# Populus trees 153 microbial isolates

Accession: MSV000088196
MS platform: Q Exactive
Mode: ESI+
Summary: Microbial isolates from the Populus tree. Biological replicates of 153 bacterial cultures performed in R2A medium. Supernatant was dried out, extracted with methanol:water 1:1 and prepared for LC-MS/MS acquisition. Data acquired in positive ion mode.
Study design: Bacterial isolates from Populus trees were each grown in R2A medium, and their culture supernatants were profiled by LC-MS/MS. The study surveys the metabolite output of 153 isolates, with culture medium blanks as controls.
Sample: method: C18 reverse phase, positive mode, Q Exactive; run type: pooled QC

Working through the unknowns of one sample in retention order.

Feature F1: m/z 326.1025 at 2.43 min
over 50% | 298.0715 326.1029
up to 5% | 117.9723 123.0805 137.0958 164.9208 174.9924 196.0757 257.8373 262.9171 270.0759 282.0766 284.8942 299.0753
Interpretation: C18H16NO5+; most likely C18H15NO5 as [M+H]+. No structure assigned.
Fragment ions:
- 326.1029 precursor
- 298.0715 C16H12NO5+ (C2H4 lost)
- 282.0766 C16H12NO4+ (C2H4O lost)
- 270.0759 C15H12NO4+ (C3H4O lost)

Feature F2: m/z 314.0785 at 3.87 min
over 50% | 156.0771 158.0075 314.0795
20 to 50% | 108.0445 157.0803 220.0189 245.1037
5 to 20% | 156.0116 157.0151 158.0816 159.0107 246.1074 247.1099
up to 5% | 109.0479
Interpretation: The ion is C18H13NNaO3+. This ion alone may not settle the call.

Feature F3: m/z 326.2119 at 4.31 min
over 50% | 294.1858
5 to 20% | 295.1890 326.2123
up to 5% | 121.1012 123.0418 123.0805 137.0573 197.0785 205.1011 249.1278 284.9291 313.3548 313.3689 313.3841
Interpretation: C21H28NO2+; most likely C21H27NO2 as [M+H]+. No structure assigned.
Fragment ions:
- 326.2123 precursor
- 294.1858 C20H24NO+ (CH4O lost)
- 249.1278 C18H17O+ (C3H11NO lost)
- 123.0805 C8H11O+

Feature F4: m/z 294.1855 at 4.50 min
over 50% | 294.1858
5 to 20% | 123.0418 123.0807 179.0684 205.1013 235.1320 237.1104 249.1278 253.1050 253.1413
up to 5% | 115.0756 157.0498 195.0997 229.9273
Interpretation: Ion formula probably C20H24NO+.

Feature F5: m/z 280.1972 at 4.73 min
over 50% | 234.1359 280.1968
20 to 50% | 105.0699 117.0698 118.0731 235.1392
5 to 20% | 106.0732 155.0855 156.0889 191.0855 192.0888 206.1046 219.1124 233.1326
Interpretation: Ion formula probably C20H24N+. The selected precursor is its M+2 isotope peak.

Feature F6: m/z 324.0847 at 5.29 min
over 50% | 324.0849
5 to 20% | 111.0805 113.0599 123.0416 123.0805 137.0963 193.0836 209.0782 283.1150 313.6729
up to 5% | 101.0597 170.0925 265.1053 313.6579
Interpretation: Ion formula probably C16H15NNaO5+.

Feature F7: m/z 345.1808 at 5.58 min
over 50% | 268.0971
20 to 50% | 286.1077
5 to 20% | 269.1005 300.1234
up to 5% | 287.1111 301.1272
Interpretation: Ion formula probably C19H25N2O4+.
Fragment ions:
- 300.1234 C17H18NO4+ (C2H7N lost)
- 286.1077 C16H16NO4+ (C3H9N lost)
- 268.0971 C16H14NO3+ (C3H11NO lost)
Possible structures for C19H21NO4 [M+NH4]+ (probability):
- CCCOC(=O)c1cccc(N2C(=O)C3C4CCC(C4)C3C2=O)c1: 12%
- CC(C)OC(=O)c1cccc(N2C(=O)C3C4CCC(C4)C3C2=O)c1: 8%
- CC(C)OC(=O)c1cc2cc3c4c(c2oc1=O)CCCN4CCC3: 4%
- other: 76%

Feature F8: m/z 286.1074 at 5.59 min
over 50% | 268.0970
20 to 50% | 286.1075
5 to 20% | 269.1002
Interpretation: Likely Coumarin 343, O=C(O)c1cc2cc3c4c(c2oc1=O)CCCN4CCC3 (C16H15NO4, [M+H]+). Likely class: Coumarins and derivatives.
Fragment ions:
- 286.1075 precursor
- 268.0970 C16H14NO3+ (H2O lost)
Possible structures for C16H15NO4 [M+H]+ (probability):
- Coumarin 343, O=C(O)c1cc2cc3c4c(c2oc1=O)CCCN4CCC3: 81%
- other: 19%

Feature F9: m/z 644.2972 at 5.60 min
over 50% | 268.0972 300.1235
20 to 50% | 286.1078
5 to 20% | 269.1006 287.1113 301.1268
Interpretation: Formula candidates: C36H42N3O8+ 0.12.

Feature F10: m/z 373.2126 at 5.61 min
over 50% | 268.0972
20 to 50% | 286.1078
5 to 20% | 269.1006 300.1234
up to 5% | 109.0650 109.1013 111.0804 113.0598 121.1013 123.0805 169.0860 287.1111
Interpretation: Formula candidates: C21H29N2O4+ 0.12.

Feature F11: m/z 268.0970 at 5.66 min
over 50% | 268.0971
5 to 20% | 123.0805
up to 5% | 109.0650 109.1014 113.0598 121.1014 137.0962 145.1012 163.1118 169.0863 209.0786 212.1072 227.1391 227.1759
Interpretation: Ion formula probably C16H14NO3+. A better scan would help confirm this.

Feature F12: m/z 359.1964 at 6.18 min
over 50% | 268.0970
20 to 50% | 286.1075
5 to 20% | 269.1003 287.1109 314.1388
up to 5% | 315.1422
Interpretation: Ion formula probably C20H27N2O4+. Much of the strong signal is not assigned to this ion.

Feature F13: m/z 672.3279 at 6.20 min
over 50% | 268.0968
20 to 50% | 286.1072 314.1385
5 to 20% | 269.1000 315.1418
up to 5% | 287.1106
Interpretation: Formula candidates: C38H46N3O8+ 0.09.

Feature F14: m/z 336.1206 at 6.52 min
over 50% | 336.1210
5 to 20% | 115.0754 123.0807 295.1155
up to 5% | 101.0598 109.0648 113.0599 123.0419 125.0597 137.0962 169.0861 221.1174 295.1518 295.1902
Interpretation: The ion is C18H19NNaO4+. Likely class: Coumarins and derivatives. This ion alone may not settle the call.
Fragment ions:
- 336.1210 precursor
- 221.1174 C13H17O3+
- 169.0861 C9H13O3+
- 137.0962 C9H13O+
- 125.0597 C7H9O2+
- 123.0807 C8H11O+
- 115.0754 C6H11O2+
- 113.0599 C6H9O2+
- 109.0648 C7H9O+
- 101.0598 C5H9O2+

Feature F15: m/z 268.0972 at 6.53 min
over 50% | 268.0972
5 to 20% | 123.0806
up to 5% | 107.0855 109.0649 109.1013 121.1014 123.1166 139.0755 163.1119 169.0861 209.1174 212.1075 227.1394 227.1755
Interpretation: Ion formula probably C16H14NO3+. A better scan would help confirm this.

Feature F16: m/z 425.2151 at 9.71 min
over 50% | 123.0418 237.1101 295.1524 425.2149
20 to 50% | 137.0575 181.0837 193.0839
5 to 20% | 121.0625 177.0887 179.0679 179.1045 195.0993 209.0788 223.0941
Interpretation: C20H34NaO8+; most likely C20H34O8 as [M+Na]+. No structure assigned.
Fragment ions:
- 425.2149 precursor
- 295.1524 C14H24NaO5+
- 237.1101 C11H18NaO4+
- 223.0941 C10H16NaO4+
- 209.0788 C9H14NaO4+
- 195.0993 C9H16NaO3+
- 193.0839 C9H14NaO3+
- 181.0837 C8H14NaO3+
- 179.1045 C9H16NaO2+
- 179.0679 C8H12NaO3+
- 177.0887 C9H14NaO2+
- 137.0575 C6H10NaO2+
- 121.0625 C6H10NaO+
